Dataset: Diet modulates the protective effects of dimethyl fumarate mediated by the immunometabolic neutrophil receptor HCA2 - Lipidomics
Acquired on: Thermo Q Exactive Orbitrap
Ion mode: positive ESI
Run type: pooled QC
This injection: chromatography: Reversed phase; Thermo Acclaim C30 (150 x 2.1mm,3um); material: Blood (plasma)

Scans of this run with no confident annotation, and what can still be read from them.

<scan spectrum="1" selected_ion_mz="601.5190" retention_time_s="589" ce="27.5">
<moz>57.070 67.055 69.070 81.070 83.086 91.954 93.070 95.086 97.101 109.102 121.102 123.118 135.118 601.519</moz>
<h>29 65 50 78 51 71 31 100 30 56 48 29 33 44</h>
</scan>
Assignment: Likely formula C39H70O5 ([M+H-H2O]+, ion C39H69O4+). Class: Glycerolipids. (p = 0.87).
Peaks:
- 601.519 = C39H69O4+ (precursor)
- 135.118 = C10H15+
- 123.118 = C9H15+
- 121.102 = C9H13+
- 109.102 = C8H13+
- 97.101 = C7H13+
- 95.086 = C7H11+
- 93.070 = C7H9+
- 83.086 = C6H11+
- 81.070 = C6H9+
- 69.070 = C5H9+
- 67.055 = C5H7+
- 57.070 = C4H9+

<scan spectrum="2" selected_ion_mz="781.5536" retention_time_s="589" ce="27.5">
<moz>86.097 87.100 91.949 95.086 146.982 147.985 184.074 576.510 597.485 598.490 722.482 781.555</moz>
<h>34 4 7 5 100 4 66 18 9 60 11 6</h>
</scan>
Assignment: [M+Na]+ of PC 34:2, C42H80NO8P. What was isolated is the M+1 isotope of that ion. (p = 0.91)

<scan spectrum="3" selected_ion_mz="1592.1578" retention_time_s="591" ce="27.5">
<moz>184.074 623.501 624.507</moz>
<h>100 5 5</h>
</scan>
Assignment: Best ion formula, uncertain: C90H165N2O16P2+.
Peaks:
- 184.074 = C5H15NO4P+

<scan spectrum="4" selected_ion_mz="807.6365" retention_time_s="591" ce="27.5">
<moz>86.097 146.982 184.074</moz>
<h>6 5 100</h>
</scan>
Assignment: A weak lead: SM 42:5;O2, C47H87N2O6P, [M+H]+. (p = 0.68).
Peaks:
- 184.074 = C5H15NO4P+
- 86.097 = C5H12N+

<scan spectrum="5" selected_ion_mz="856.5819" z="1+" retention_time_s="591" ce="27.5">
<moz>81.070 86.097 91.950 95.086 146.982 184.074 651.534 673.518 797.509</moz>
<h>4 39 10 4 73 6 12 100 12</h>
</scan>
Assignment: Likely formula C48H84NO8P ([M+Na]+, ion C48H84NNaO8P+). Class: Glycerophospholipids. (p = 0.88).
Peaks:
- 797.509 = C45H75NaO8P+ loss of C3H9N
- 146.982 = C2H5NaO4P+
- 95.086 = C7H11+
- 86.097 = C5H12N+
- 81.070 = C6H9+

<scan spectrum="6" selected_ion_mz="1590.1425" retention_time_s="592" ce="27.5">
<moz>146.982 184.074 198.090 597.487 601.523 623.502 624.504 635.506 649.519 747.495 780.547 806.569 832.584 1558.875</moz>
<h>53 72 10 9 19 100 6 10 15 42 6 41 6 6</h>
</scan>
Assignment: Best ion formula, uncertain: C88H164N2NaO16P2+. Another ion of the same compound would help confirm this. Much of the strong signal is not assigned to this ion.

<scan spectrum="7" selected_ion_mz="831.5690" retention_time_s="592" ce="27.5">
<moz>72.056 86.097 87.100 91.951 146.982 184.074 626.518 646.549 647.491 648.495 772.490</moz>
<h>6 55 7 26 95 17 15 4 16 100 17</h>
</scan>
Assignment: A weak lead: PC 38:5, C46H82NO8P, [M+Na]+. What was isolated is the M+1 isotope of that ion. (p = 0.57)

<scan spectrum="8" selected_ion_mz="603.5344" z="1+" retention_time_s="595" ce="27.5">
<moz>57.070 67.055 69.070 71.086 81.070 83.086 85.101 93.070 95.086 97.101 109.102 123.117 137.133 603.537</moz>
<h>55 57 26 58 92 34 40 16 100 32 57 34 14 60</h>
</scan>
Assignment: Likely formula C39H72O5 ([M+H-H2O]+, ion C39H71O4+). Class: Glycerolipids. (p = 0.86).
Peaks:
- 603.537 = C39H71O4+ (precursor)
- 137.133 = C10H17+
- 123.117 = C9H15+
- 109.102 = C8H13+
- 97.101 = C7H13+
- 95.086 = C7H11+
- 93.070 = C7H9+
- 85.101 = C6H13+
- 83.086 = C6H11+
- 81.070 = C6H9+
- 71.086 = C5H11+
- 69.070 = C5H9+
- 67.055 = C5H7+
- 57.070 = C4H9+

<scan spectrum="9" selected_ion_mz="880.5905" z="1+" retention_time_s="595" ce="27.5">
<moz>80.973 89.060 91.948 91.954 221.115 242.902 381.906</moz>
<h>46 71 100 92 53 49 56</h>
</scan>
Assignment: Best ion formula, uncertain: C45H87NO13P+. A better scan would help confirm this. Much of the strong signal is not assigned to this ion.

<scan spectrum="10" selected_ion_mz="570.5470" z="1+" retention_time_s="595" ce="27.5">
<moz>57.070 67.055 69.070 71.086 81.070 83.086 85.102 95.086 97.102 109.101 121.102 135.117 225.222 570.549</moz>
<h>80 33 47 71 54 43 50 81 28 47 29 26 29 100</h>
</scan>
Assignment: Ranked ion formulas (unconfirmed): C35H72NO4+ (96% of fragment height). Under C35H72NO4+: peaks explained: 225.222 C15H29O+, 135.117 C10H15+, 121.102 C9H13+, 109.101 C8H13+, 97.102 C7H13+, 95.086 C7H11+, 85.102 C6H13+, 83.086 C6H11+, 81.070 C6H9+, 71.086 C5H11+, 69.070 C5H9+, 67.055 C5H7+, 57.070 C4H9+. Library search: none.

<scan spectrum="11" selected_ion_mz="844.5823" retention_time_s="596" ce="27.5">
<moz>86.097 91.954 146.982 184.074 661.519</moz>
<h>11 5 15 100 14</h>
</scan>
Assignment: Best ion formula, uncertain: C49H83NO8P+. The spectrum may be mixed.
Peaks:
- 184.074 = C5H15NO4P+
- 86.097 = C5H12N+

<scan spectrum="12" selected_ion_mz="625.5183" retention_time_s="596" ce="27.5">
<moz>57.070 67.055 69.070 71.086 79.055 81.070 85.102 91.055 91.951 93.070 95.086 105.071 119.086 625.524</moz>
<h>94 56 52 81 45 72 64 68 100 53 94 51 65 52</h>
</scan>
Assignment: The ion is C39H70NaO4+. Another ion of the same compound would help confirm this. (p = 0.97).
Peaks:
- 625.524 = C39H70NaO4+ (precursor)
- 119.086 = C9H11+
- 105.071 = C8H9+
- 95.086 = C7H11+
- 93.070 = C7H9+
- 91.055 = C7H7+
- 85.102 = C6H13+
- 81.070 = C6H9+
- 79.055 = C6H7+
- 71.086 = C5H11+
- 69.070 = C5H9+
- 67.055 = C5H7+
- 57.070 = C4H9+

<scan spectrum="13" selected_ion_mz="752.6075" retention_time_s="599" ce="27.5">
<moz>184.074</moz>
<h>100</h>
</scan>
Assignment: No formula scored well. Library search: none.

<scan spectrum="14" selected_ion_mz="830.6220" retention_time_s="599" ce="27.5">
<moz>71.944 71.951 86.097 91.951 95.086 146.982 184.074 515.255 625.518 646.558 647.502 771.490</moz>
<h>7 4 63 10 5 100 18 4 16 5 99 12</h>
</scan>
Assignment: [M+Na]+ of SM 42:5;O2, C47H87N2O6P. What was isolated is the M+1 isotope of that ion. (p = 0.90) The spectrum may be mixed.

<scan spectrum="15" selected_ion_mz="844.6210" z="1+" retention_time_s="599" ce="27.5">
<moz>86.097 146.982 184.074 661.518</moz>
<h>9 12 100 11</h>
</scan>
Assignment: Likely formula C50H86NO7P ([M+H]+, ion C50H87NO7P+). Class: Glycerophospholipids. (p = 0.88).
Peaks:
- 184.074 = C5H15NO4P+
- 86.097 = C5H12N+

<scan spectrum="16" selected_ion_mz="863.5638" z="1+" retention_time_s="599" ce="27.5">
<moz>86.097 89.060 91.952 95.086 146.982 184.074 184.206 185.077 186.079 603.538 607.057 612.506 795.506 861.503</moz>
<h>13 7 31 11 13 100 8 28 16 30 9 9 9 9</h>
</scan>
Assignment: Small ions: 95.086 C7H11+, 89.060 C4H9O2+, 86.097 C5H12N+. No formula scored well. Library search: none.

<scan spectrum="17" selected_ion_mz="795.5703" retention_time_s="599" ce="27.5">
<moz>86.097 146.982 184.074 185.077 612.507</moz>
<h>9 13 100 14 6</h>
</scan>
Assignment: Best ion formula, uncertain: C45H81NO8P+. The spectrum may be mixed.

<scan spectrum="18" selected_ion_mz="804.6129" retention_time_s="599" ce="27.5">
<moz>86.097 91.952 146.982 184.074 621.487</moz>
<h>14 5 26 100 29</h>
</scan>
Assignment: Best ion formula, uncertain: C44H87NO9P+. Class: Glycerophospholipids. A better scan would help confirm this. (p = 0.79) The spectrum may be mixed.
Peaks:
- 621.487 = C34H70O7P+
- 184.074 = C5H15NO4P+
- 86.097 = C5H12N+

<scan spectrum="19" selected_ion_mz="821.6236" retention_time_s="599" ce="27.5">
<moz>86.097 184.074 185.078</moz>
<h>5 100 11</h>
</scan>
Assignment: Probably PC O-40:6, C48H86NO7P, as [M+H]+. What was isolated is the M+1 isotope of that ion. (p = 0.77)

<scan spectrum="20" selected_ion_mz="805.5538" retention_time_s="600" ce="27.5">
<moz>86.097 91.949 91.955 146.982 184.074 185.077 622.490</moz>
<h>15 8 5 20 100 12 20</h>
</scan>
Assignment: Probably PC 38:7, C46H78NO8P, as [M+H]+. What was isolated is the M+1 isotope of that ion. (p = 0.81)

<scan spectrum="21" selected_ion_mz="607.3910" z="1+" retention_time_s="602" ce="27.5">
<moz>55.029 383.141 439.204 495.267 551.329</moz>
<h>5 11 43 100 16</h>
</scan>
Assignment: Likely formula C38H55O4P ([M+H]+, ion C38H56O4P+). Class: Organic phosphoric acids and derivatives. (p = 0.88).
Peaks:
- 551.329 = C34H48O4P+ loss of C4H8
- 495.267 = C30H40O4P+
- 439.204 = C26H32O4P+
- 383.141 = C22H24O4P+
Candidates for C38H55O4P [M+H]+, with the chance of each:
- 0.16 CC(C)(C)c1ccc(OP(=O)(Oc2ccc(C(C)(C)C)cc2C(C)(C)C)Oc2ccc(C(C)(C)C)cc2C(C)(C)C)cc1 (in silico)
- 0.04 (2-tert-butylphenyl) bis(2,4-ditert-butylphenyl) phosphate, CC(C)(C)c1ccc(OP(=O)(Oc2ccccc2C(C)(C)C)Oc2ccc(C(C)(C)C)cc2C(C)(C)C)c(C(C)(C)C)c1
- 0.80 not listed

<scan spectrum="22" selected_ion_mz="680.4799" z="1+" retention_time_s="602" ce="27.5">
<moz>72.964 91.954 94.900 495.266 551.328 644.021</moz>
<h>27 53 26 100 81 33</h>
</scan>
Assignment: Likely Tris(2,4-di-tert-butylphenyl)phosphate, CC(C)(C)c1ccc(OP(=O)(Oc2ccc(C(C)(C)C)cc2C(C)(C)C)Oc2ccc(C(C)(C)C)cc2C(C)(C)C)c(C(C)(C)C)c1 (C42H63O4P, [M+NH4]+). Another ion of the same compound would help confirm this. (p = 0.70).
Peaks:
- 551.328 = C34H48O4P+
- 495.266 = C30H40O4P+

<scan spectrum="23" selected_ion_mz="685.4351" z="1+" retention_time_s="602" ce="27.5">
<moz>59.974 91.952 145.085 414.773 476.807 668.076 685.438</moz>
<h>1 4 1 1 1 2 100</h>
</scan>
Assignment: Best ion formula, uncertain: C42H63NaO4P+. Another ion of the same compound would help confirm this.

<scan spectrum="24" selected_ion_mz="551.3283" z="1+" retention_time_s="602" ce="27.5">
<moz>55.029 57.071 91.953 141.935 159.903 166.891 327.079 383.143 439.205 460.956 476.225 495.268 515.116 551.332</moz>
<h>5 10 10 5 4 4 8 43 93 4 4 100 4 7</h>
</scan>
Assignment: Tentatively bis(2,4-ditert-butylphenyl) phenyl phosphate, CC(C)(C)c1ccc(OP(=O)(Oc2ccccc2)Oc2ccc(C(C)(C)C)cc2C(C)(C)C)c(C(C)(C)C)c1 (C34H47O4P, [M+H]+). Class: Organic phosphoric acids and derivatives. (p = 0.53).
Peaks:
- 551.332 = C34H48O4P+ (precursor)
- 495.268 = C30H40O4P+ loss of C4H8
- 439.205 = C26H32O4P+
- 383.143 = C22H24O4P+
- 327.079 = C18H16O4P+
- 57.071 = C4H9+
Candidates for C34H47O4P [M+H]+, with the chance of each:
- 0.53 bis(2,4-ditert-butylphenyl) phenyl phosphate, CC(C)(C)c1ccc(OP(=O)(Oc2ccccc2)Oc2ccc(C(C)(C)C)cc2C(C)(C)C)c(C(C)(C)C)c1
- 0.47 not listed

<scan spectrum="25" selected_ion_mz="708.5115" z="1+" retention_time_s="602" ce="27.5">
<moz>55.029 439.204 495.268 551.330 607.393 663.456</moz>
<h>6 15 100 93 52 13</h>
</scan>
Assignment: Precursor loses C2H7N to 663.456. Small ions: 55.029 C2H3N2+. No formula scored well. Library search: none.

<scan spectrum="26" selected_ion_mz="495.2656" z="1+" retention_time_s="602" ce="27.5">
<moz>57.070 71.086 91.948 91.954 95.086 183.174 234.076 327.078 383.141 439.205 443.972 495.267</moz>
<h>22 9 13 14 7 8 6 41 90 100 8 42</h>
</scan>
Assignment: Likely formula C30H39O4P ([M+H]+, ion C30H40O4P+). (p = 0.88).
Peaks:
- 495.267 = C30H40O4P+ (precursor)
- 439.205 = C26H32O4P+ loss of C4H8
- 383.141 = C22H24O4P+
- 327.078 = C18H16O4P+
- 183.174 = C12H23O+
- 95.086 = C7H11+
- 71.086 = C5H11+
- 57.070 = C4H9+
Candidates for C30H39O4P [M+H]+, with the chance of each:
- 0.23 tris(4-tert-butylphenyl) phosphate, CC(C)(C)c1ccc(OP(=O)(Oc2ccc(C(C)(C)C)cc2)Oc2ccc(C(C)(C)C)cc2)cc1
- 0.08 Tris(tert-butylphenyl) phosphate, CC(C)(C)c1ccccc1OP(=O)(Oc1ccccc1C(C)(C)C)Oc1ccccc1C(C)(C)C
- 0.69 not listed

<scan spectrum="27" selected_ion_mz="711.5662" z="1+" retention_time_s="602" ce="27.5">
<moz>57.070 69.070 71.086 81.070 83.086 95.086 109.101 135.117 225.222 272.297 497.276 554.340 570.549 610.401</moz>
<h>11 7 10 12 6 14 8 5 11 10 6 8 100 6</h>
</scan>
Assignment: Precursor loses C2H8NO4P to 570.549. Small ions: 135.117 C10H15+, 109.101 C8H13+, 95.086 C7H11+, 83.086 C6H11+, 81.070 C6H9+, 71.086 C5H11+, 69.070 C5H9+, 57.070 C4H9+. No formula scored well. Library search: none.

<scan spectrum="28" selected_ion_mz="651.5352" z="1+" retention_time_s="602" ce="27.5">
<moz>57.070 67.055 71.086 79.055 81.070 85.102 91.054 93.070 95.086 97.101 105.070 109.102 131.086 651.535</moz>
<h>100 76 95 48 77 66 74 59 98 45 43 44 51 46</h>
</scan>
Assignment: Best ion formula, uncertain: C43H71O4+.
Peaks:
- 651.535 = C43H71O4+ (precursor)
- 131.086 = C10H11+
- 109.102 = C8H13+
- 105.070 = C8H9+
- 97.101 = C7H13+
- 95.086 = C7H11+
- 93.070 = C7H9+
- 91.054 = C7H7+
- 85.102 = C6H13+
- 81.070 = C6H9+
- 79.055 = C6H7+
- 71.086 = C5H11+
- 67.055 = C5H7+
- 57.070 = C4H9+

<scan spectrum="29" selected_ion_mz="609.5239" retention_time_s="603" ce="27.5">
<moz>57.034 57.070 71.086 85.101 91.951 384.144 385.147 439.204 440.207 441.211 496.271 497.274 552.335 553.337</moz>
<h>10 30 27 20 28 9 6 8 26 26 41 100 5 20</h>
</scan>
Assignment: Best ion formula, uncertain: C41H69O3+. Another ion of the same compound would help confirm this. Much of the strong signal is not assigned to this ion. The spectrum may be mixed.
